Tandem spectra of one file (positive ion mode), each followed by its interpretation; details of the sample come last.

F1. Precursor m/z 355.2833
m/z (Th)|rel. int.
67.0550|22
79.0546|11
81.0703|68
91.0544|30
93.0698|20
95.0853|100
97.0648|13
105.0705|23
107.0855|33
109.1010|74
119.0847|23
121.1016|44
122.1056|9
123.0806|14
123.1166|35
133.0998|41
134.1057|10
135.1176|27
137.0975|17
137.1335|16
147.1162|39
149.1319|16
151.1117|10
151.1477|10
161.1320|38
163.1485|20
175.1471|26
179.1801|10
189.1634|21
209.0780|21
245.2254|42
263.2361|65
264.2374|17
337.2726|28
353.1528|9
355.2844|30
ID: Likely formula C21H38O4 ([M+H]+, ion C21H39O4+). RT = 7.6 min.
Assigned peaks: 355.2844 C21H39O4+ (precursor); 337.2726 C21H37O3+ (loss of H2O); 263.2361 C18H31O+ (loss of C3H8O3); 245.2254 C18H29+; 189.1634 C14H21+; 179.1801 C13H23+; 175.1471 C13H19+; 163.1485 C12H19+; 161.1320 C12H17+; 151.1477 C11H19+; 151.1117 C10H15O+; 149.1319 C11H17+; 147.1162 C11H15+; 137.1335 C10H17+; 137.0975 C9H13O+; 135.1176 C10H15+; 133.0998 C10H13+; 123.1166 C9H15+; 123.0806 C8H11O+; 121.1016 C9H13+; 119.0847 C9H11+; 109.1010 C8H13+; 107.0855 C8H11+; 105.0705 C8H9+; 97.0648 C6H9O+; 95.0853 C7H11+; 93.0698 C7H9+; 91.0544 C7H7+; 81.0703 C6H9+; 79.0546 C6H7+; 67.0550 C5H7+

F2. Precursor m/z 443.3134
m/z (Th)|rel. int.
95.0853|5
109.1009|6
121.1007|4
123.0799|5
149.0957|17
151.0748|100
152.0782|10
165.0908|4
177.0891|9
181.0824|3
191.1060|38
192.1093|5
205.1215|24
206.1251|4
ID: [M+H]+ of C28H42O4; a weak lead is CC(=CCCC1(C)CCc2c(C)c(O)cc(C)c2O1)CCC=C(C)CCCC(C)C(=O)O or something close to it. Likely class: Prenol lipids. RT = 7.8 min.
Chance of each structure for C28H42O4 [M+H]+: CC(=CCCC1(C)CCc2c(C)c(O)cc(C)c2O1)CCC=C(C)CCCC(C)C(=O)O 0.08; COc1cc(C)c2c(c1)CCC(C)(CCC=C(C)CCC=C(C)CCCC(C)C(=O)O)O2 0.08; CC(=CCCC1(C)CCc2cc(O)c(C)c(C)c2O1)CCC=C(C)CCCC(C)C(=O)O (in silico) 0.07; COC(=O)C(C)CCCC(C)=CCCC(C)=CCCC1(C)CCc2cc(O)cc(C)c2O1 0.04; none of these 0.73
Assigned peaks: 205.1215 C13H17O2+; 191.1060 C12H15O2+; 151.0748 C9H11O2+; 149.0957 C10H13O+; 123.0799 C8H11O+; 109.1009 C8H13+; 95.0853 C7H11+

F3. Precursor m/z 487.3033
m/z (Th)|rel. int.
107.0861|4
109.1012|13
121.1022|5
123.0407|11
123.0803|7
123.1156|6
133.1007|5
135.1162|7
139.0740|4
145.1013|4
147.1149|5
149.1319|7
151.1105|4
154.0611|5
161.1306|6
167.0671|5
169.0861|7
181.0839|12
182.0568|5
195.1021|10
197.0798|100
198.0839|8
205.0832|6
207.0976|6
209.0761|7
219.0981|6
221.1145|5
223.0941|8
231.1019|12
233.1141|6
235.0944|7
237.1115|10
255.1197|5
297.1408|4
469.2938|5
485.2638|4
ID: Tentative composition C29H43O6+. RT = 7.9 min.
Assigned peaks: 469.2938 C29H41O5+ (loss of H2O); 255.1197 C20H15+; 237.1115 C13H17O4+; 235.0944 C13H15O4+; 231.1019 C14H15O3+; 197.0798 C10H13O4+; 195.1021 C11H15O3+; 169.0861 C9H13O3+; 151.1105 C10H15O+; 149.1319 C11H17+; 145.1013 C11H13+; 139.0740 C8H11O2+; 135.1162 C10H15+; 133.1007 C10H13+; 123.1156 C9H15+; 123.0803 C8H11O+; 121.1022 C9H13+; 109.1012 C8H13+; 107.0861 C8H11+

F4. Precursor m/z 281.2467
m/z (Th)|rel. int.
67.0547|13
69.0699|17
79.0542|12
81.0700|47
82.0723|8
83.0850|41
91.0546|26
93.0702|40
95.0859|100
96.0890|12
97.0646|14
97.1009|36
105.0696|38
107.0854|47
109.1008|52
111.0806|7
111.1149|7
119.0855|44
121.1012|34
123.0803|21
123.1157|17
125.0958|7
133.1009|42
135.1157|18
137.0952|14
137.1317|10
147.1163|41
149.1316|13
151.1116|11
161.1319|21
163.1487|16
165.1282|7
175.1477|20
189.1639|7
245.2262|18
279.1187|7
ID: Tentatively the lipid FA 18:1;O (C18H34O3, [M+H-H2O]+). RT = 8.0 min.
Assigned peaks: 245.2262 C18H29+ (loss of 2 H2O); 165.1282 C11H17O+; 163.1487 C12H19+; 151.1116 C10H15O+; 149.1316 C11H17+; 147.1163 C11H15+; 137.1317 C10H17+; 137.0952 C9H13O+; 135.1157 C10H15+; 133.1009 C10H13+; 125.0958 C8H13O+; 123.1157 C9H15+; 123.0803 C8H11O+; 121.1012 C9H13+; 119.0855 C9H11+; 111.0806 C7H11O+; 109.1008 C8H13+; 107.0854 C8H11+; 105.0696 C8H9+; 97.1009 C7H13+; 97.0646 C6H9O+; 95.0859 C7H11+; 93.0702 C7H9+; 91.0546 C7H7+; 83.0850 C6H11+; 81.0700 C6H9+; 79.0542 C6H7+; 69.0699 C5H9+; 67.0547 C5H7+

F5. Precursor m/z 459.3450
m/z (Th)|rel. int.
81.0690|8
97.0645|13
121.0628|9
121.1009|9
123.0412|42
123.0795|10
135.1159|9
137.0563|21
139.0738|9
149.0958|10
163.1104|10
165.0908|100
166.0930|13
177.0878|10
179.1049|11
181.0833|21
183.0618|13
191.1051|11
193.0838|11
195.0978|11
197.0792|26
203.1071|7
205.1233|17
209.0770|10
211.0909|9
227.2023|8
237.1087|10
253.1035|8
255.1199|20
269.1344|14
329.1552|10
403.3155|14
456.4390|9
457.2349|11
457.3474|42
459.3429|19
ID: Tentative composition C29H47O4+. Much of the strong signal is not assigned to this ion. RT = 8.0 min

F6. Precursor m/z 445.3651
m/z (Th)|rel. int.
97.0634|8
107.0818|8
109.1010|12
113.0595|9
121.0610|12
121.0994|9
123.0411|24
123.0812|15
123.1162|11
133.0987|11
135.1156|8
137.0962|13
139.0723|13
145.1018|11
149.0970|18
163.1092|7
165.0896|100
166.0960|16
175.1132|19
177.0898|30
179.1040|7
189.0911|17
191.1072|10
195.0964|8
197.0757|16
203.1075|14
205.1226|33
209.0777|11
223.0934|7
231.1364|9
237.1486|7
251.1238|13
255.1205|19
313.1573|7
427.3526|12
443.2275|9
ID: The ion is C29H49O3+. A better scan would help confirm this. RT = 8.2 min.
Assigned peaks: 237.1486 C14H21O3+; 231.1364 C15H19O2+; 205.1226 C13H17O2+; 203.1075 C13H15O2+; 191.1072 C12H15O2+; 189.0911 C12H13O2+; 177.0898 C11H13O2+; 175.1132 C12H15O+; 165.0896 C10H13O2+; 149.0970 C10H13O+; 145.1018 C11H13+; 137.0962 C9H13O+; 135.1156 C10H15+; 123.1162 C9H15+; 123.0812 C8H11O+; 113.0595 C6H9O2+; 109.1010 C8H13+; 97.0634 C6H9O+

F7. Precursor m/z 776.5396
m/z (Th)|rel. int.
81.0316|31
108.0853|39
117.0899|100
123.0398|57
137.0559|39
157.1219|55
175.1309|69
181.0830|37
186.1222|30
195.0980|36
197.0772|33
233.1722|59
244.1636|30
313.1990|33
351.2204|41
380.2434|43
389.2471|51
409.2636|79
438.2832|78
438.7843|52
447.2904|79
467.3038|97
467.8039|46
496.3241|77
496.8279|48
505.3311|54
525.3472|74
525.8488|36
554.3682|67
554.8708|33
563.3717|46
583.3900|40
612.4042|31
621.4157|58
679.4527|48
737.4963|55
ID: No confident formula. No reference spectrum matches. RT = 9.0 min

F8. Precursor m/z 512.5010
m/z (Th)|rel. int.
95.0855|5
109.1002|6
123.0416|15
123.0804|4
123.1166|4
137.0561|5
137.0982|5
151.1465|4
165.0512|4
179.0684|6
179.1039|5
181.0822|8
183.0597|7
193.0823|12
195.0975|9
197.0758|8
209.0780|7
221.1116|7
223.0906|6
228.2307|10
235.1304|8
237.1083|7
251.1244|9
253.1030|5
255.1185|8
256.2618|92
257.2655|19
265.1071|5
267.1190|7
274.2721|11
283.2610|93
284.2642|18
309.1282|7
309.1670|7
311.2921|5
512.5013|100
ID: Tentative composition C32H66NO3+. A better scan would help confirm this. RT = 9.1 min.
Assigned peaks: 512.5013 C32H66NO3+ (precursor); 311.2921 C20H39O2+; 283.2610 C18H35O2+; 274.2721 C16H36NO2+; 256.2618 C16H34NO+; 228.2307 C14H30NO+; 123.1166 C9H15+; 123.0804 C8H11O+; 109.1002 C8H13+; 95.0855 C7H11+

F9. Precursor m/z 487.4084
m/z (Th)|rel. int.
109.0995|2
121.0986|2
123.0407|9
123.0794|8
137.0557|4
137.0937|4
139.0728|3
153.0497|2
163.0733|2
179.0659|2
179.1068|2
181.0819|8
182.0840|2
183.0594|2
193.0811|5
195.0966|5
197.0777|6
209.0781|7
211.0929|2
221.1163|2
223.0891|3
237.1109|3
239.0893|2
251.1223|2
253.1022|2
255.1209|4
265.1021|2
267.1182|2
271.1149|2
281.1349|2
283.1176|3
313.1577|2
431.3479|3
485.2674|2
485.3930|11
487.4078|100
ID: Losses from the precursor: C4H8 to 431.3479. No confident formula. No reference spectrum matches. RT = 9.3 min

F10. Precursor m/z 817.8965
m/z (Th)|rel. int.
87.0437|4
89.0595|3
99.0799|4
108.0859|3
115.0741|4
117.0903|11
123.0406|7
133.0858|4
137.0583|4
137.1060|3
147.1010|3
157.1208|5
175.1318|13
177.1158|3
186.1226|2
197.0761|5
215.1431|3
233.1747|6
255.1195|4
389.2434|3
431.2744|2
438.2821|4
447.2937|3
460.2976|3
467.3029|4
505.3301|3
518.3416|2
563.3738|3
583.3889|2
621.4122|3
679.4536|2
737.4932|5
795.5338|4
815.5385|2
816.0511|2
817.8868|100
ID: Small ions: 89.0595 C4H9O2+, 87.0437 C4H7O2+. Commonly read as 89.0595 (polyethylene glycol unit), though other structures fit. No confident formula. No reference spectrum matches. RT = 9.4 min

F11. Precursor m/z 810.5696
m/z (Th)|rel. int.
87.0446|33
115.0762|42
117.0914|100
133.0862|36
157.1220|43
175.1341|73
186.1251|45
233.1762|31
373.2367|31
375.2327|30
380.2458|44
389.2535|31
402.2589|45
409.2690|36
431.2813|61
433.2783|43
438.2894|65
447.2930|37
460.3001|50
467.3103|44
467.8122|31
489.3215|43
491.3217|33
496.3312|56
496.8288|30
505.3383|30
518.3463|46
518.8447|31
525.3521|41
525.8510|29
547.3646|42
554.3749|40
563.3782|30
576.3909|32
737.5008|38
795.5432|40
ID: Small ions: 87.0446 C4H7O2+. No confident formula. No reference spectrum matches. RT = 9.7 min

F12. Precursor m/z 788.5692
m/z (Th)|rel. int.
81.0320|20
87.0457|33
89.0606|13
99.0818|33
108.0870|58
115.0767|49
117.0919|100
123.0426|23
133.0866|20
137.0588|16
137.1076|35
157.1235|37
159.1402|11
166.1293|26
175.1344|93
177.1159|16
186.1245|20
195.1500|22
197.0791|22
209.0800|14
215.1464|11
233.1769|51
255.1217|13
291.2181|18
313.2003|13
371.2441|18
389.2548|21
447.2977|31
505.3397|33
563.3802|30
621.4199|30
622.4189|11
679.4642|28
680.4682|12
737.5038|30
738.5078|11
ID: Small ions: 137.1076 C8H13N2+, 115.0767 C6H11O2+, 99.0818 C6H11O+, 89.0606 C4H9O2+, 87.0457 C4H7O2+. No confident formula. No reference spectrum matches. RT = 9.7 min

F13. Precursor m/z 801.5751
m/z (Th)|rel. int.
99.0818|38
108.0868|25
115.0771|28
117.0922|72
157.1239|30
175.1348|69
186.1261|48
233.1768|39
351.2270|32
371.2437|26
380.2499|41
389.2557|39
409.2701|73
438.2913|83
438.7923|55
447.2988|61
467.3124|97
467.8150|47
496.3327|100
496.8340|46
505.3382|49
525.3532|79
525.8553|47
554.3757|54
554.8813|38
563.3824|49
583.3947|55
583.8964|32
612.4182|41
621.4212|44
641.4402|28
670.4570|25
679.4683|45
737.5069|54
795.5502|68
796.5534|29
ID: Small ions: 157.1239 C9H17O2+, 99.0818 C6H11O+. No confident formula. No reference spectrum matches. RT = 9.8 min

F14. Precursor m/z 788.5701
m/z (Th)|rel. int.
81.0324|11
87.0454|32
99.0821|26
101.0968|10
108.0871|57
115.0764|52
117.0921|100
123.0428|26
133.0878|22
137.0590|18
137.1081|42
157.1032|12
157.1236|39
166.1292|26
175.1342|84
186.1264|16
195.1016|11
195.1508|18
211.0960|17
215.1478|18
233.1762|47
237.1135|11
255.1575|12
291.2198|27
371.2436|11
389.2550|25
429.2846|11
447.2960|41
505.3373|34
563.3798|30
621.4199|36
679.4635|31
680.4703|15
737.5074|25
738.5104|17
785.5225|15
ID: Small ions: 137.1081 C8H13N2+, 99.0821 C6H11O+, 87.0454 C4H7O2+. No confident formula. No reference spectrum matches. RT = 9.8 min

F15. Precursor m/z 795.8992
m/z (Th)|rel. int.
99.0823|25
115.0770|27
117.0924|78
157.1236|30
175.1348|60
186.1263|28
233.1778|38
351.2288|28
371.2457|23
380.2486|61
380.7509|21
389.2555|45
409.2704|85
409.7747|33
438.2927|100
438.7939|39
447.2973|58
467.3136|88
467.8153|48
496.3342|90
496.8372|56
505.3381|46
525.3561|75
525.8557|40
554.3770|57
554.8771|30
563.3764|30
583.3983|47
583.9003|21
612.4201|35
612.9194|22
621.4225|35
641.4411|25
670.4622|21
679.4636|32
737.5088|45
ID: Small ions: 157.1236 C9H17O2+, 117.0924 C6H13O2+, 115.0770 C6H11O2+. No confident formula. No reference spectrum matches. RT = 9.8 min

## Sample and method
Organism or sample type: Mus musculus
MS platform: maXis
Preparation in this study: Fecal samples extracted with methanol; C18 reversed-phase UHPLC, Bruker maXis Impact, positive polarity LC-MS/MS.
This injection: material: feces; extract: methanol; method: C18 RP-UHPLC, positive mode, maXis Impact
Study: SEED Mouse Fecal
Tags: mouse, fecal, SEED
Repository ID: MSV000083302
